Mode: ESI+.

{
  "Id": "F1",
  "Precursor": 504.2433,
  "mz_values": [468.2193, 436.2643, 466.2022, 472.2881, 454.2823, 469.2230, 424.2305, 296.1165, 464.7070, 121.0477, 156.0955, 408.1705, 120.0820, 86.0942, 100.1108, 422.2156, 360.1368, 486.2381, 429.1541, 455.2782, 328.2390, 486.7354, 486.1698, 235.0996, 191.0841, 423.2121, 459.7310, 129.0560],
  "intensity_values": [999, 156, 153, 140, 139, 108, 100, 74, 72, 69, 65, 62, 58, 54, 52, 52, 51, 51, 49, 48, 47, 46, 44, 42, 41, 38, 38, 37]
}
Neutral losses: 2 H2O to 468.2193. Small ions: 100.1108 C6H14N+. Formula: undetermined. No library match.

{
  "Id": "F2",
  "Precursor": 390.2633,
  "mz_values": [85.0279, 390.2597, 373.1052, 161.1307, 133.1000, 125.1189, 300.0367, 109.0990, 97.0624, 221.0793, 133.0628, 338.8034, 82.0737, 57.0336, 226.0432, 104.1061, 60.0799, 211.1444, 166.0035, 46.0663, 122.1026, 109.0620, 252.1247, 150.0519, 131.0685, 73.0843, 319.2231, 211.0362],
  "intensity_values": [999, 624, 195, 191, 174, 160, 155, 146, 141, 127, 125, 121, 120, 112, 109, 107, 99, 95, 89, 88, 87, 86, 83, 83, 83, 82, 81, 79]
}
Small ions: 104.1061 C5H14NO+, 85.0279 C4H5O2+, 60.0799 C3H10N+, 57.0336 C3H5O+, 46.0663 C2H8N+. Often a marker: 85.0279 (the acylcarnitine marker); isomers are possible. Formula: undetermined. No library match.

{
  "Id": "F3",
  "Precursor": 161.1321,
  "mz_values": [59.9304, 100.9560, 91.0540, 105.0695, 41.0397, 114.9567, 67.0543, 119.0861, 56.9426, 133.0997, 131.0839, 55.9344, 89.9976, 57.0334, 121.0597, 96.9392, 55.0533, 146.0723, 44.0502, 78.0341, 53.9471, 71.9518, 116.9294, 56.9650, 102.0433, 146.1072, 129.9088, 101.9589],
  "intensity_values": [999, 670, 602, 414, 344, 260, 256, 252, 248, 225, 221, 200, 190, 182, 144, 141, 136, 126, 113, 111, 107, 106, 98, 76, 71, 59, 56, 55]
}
Tentative composition C12H17+. Some main peaks are unassigned, so the spectrum may be mixed.

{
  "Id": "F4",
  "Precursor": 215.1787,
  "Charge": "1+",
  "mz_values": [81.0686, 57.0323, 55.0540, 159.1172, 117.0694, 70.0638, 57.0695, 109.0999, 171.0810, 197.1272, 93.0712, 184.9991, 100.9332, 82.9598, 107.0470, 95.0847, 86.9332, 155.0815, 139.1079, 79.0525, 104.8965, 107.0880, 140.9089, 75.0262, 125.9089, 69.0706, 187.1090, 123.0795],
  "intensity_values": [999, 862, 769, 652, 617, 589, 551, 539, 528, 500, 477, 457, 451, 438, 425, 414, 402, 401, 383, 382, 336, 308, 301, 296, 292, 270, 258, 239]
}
Small ions: 159.1172 C12H15+, 117.0694 C9H9+, 69.0706 C5H9+, 57.0695 C4H9+, 55.0540 C4H7+. Formula: undetermined. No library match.

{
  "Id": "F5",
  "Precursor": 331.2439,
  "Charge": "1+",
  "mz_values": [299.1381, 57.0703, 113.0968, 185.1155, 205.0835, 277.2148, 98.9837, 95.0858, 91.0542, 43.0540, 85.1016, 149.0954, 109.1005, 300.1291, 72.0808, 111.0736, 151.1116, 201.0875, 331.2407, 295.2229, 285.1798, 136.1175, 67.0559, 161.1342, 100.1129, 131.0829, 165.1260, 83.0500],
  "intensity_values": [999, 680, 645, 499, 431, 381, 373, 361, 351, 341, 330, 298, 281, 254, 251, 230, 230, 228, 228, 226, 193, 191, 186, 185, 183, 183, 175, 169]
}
Neutral losses: 2 H2O to 295.2229. Small ions: 113.0968 C7H13O+, 109.1005 C8H13+, 100.1129 C6H14N+, 95.0858 C7H11+, 91.0542 C7H7+, 85.1016 C6H13+, 83.0500 C5H7O+, 72.0808 C4H10N+, 57.0703 C4H9+, 43.0540 C3H7+. Often a marker: 91.0542 (benzyl or tropylium); isomers are possible. Formula: undetermined. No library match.

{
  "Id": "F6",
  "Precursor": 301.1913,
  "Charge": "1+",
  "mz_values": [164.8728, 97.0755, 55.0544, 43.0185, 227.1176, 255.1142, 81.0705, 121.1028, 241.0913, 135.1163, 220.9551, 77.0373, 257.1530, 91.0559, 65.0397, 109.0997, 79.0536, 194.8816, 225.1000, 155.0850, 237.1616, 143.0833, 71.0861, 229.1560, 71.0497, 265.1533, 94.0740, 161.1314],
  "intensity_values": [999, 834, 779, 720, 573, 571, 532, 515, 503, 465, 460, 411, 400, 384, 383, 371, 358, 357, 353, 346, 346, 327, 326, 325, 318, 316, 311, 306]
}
Small ions: 155.0850 C12H11+, 135.1163 C10H15+, 97.0755 C5H9N2+, 81.0705 C6H9+, 79.0536 C6H7+, 71.0861 C5H11+, 71.0497 C4H7O+, 65.0397 C5H5+, 55.0544 C4H7+, 43.0185 C2H3O+. Formula: undetermined. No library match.

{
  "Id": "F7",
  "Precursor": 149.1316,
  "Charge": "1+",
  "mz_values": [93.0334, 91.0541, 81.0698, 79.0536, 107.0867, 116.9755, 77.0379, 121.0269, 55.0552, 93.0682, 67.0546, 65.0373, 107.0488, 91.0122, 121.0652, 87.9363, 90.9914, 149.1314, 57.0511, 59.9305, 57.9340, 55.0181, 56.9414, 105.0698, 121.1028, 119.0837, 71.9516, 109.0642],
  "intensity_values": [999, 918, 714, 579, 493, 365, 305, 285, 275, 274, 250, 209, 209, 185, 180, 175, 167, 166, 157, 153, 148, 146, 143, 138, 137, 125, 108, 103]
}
Tentative composition C11H17+.

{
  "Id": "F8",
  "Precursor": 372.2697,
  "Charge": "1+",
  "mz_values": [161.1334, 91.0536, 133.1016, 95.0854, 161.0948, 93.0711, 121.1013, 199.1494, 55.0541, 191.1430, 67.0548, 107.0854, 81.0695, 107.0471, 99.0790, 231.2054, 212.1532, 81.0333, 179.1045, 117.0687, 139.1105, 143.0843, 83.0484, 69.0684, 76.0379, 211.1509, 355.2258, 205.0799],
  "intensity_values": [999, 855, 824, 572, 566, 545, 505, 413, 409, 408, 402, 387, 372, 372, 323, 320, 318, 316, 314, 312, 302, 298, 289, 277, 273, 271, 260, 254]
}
Small ions: 161.1334 C12H17+, 133.1016 C10H13+, 121.1013 C9H13+, 107.0854 C8H11+, 95.0854 C7H11+, 91.0536 C7H7+, 81.0695 C6H9+, 67.0548 C5H7+, 55.0541 C4H7+. Often a marker: 91.0536 (benzyl or tropylium); isomers are possible. Formula: undetermined. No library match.

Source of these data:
Source: Homo sapiens
Instrument: 6545 Q-TOF LC/MS
Dataset: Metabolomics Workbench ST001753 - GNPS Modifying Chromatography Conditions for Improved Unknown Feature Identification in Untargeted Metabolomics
Keywords: GNPS
